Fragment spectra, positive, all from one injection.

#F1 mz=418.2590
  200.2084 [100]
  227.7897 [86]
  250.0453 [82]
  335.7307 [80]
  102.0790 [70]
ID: Ion formula probably C24H36NO5+. A better scan would help confirm this. Some main peaks are unassigned, so the spectrum may be mixed. Elutes at 0.1 min.

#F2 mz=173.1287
  173.1283 [100] "precursor"
  76.0764 [52] "C3H10NO+ (C5H7NO lost)"
  112.1121 [34] "C7H14N+ (CH3NO2 lost)"
  130.1230 [31] "C7H16NO+ (HNCO lost)"
  142.9287 [29]
  81.0868 [27]
  119.0955 [27]
ID: Ion formula probably C8H17N2O2+. Elutes at 0.1 min.

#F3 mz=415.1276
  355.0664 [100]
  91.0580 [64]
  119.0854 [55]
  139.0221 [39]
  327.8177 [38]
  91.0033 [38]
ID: Reads as siloxane background ion. A better scan would help confirm this. Elutes at 0.1 min.

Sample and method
Organism: Homo sapiens
Acquired on: Thermo Scientific Q Exactive Orbitrap
Sample: method: lipidomics positive mode; clinical group: secondary progressive multiple sclerosis; time: run-in end (before transplantation); material: cerebrospinal fluid; treatment: intracerebroventricular transplantation of allogeneic neural stem cells; time group: REND
Data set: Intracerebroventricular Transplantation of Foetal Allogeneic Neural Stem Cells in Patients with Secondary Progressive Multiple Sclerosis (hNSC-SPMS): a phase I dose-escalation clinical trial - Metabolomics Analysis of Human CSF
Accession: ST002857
